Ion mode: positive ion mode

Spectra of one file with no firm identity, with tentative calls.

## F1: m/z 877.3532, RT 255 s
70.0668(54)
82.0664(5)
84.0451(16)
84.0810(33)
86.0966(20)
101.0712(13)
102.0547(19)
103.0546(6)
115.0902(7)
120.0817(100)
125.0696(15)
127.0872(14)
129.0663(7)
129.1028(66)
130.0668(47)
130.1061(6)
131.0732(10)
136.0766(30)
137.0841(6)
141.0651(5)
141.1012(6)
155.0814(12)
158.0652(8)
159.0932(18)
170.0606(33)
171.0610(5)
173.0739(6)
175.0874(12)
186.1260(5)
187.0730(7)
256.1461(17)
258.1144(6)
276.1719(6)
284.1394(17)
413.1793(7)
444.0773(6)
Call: Low-mass fragments fit 130.0668 C9H8N+, 129.0663 C5H9N2O2+, 120.0817 C8H10N+, 103.0546 C8H7+, 102.0547 C4H8NO2+, 101.0712 C4H9N2O+, 86.0966 C5H12N+, 84.0810 C5H10N+, 84.0451 C4H6NO+. Formula: undetermined. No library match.

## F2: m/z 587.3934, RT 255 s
81.0723(25)
85.0287(16) "C4H5O2+"
95.0867(79) "C7H11+"
97.0283(17) "C5H5O2+"
105.0736(28)
107.0856(58) "C8H11+"
109.1022(69) "C8H13+"
119.0882(75)
121.1032(51)
133.1024(77) "C10H13+"
135.1186(21) "C10H15+"
145.1010(29) "C11H13+"
147.1180(57) "C11H15+"
149.1310(31)
159.1181(40) "C12H15+"
161.1338(74) "C12H17+"
163.1489(29) "C12H19+"
173.1310(27)
175.1452(37)
176.1512(18)
177.1642(21) "C13H21+"
178.1676(17)
187.1462(46)
189.1628(82)
190.1628(20)
191.1788(21)
201.1640(100) "C15H21+"
203.1801(91) "C15H23+"
207.1775(18)
215.1846(38)
229.1953(17) "C17H25+"
283.2433(37) "C21H31+"
295.2428(22) "C22H31+"
329.2517(17) "C22H33O2+"
437.3381(47)
438.3444(20)
Call: Ion formula probably C35H55O7+. Likely class: Prenol lipids.

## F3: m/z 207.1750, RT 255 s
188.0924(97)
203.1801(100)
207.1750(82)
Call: Ion formula C14H23O+; adduct and structure open. This scan alone may not settle the call. Much of the strong signal is not assigned to this ion.

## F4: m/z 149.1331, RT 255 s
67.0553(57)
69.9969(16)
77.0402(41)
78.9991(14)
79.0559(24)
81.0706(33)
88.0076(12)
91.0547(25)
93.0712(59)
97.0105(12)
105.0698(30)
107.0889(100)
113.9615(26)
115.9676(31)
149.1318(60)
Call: Losses from the precursor: C4H8 to 93.0712, C5H8 to 81.0706. Low-mass fragments fit 93.0712 C7H9+, 91.0547 C7H7+, 81.0706 C6H9+, 77.0402 C6H5+, 67.0553 C5H7+. Formula: undetermined. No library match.

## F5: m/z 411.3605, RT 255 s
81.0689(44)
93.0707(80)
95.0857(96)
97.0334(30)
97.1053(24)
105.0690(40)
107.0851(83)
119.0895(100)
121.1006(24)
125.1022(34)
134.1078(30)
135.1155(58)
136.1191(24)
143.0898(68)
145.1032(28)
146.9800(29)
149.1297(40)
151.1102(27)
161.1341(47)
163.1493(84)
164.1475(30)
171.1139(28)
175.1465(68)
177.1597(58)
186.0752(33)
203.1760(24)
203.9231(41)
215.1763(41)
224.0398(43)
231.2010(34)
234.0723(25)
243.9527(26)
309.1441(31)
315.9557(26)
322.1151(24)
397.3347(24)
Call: Low-mass fragments fit 163.1493 C12H19+, 161.1341 C12H17+, 145.1032 C11H13+, 95.0857 C7H11+, 93.0707 C7H9+. Formula: undetermined. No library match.

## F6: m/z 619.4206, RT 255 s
81.0705(20) "C6H9+"
85.0288(49) "C4H5O2+"
93.0706(16) "C7H9+"
95.0865(41) "C7H11+"
105.0700(24) "C8H9+"
107.0861(40) "C8H11+"
109.1024(38) "C8H13+"
111.0807(16) "C7H11O+"
119.0867(50) "C9H11+"
121.1014(37) "C9H13+"
129.0563(20) "C6H9O3+"
133.1025(52) "C10H13+"
135.1168(18) "C10H15+"
145.1022(21) "C11H13+"
147.1180(45) "C11H15+"
149.1336(66) "C11H17+"
159.1164(24)
161.1329(44) "C12H17+"
163.1490(41) "C12H19+"
173.1321(21)
175.1486(34) "C13H19+"
177.1644(37) "C13H21+"
187.1487(25) "C14H19+"
189.1644(100) "C14H21+"
191.1792(14) "C14H23+"
201.1657(50) "C15H21+"
203.1798(96) "C15H23+"
204.1832(19)
207.1742(30) "C14H23O+"
213.1642(16) "C16H21+"
215.1810(25) "C16H23+"
391.3354(15) "C29H43+"
409.3461(26) "C29H45O+"
437.3399(50)
438.3466(17)
455.3538(30) "C30H47O3+"
Call: [M+H]+ of C36H58O8; a weak lead is CC1OC(OC2CCC3(C)C(CCC4(C)C3CC=C3C5CC(C)(C)CCC5(C(=O)O)CCC34C)C2(C)CO)C(O)C(O)C1O or something close to it. Likely class: Prenol lipids.
Possible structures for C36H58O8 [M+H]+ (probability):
  CC1OC(OC2CCC3(C)C(CCC4(C)C3CC=C3C5CC(C)(C)CCC5(C(=O)O)CCC34C)C2(C)CO)C(O)C(O)C1O (0.08)
  CC1OC(OC(=O)C23CCC(C)(C)CC2C2=CCC4C5(C)CCC(O)C(C)(CO)C5CCC4(C)C2(C)CC3)C(O)C(O)C1O (in silico) (0.06)
  CC(O)C(O)C(O)C(O)C1OCC2(C)C(CCC3(C)C2CCC2(C)C3CC=C3C4CC(C)(C)CCC4(C(=O)O)CCC32C)O1 (0.05)
  other (0.81)

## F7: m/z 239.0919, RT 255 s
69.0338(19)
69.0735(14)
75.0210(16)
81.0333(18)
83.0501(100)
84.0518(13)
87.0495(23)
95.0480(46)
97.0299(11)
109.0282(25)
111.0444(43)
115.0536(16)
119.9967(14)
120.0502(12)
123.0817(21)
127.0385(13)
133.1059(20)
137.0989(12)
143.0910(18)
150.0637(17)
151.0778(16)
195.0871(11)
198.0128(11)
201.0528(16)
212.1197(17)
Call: Ion formula C12H15O5+; adduct and structure open.

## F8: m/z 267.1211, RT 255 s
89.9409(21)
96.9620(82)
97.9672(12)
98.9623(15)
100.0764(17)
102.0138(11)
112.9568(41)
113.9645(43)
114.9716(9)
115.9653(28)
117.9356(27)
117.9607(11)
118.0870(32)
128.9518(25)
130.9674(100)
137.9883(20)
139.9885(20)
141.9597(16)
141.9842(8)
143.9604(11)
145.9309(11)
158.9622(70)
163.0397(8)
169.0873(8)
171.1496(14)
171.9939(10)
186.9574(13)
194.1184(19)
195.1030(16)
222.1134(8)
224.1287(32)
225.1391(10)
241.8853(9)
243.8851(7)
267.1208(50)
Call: Reads as calcium adduct ion (CaC8H23N2O5+).
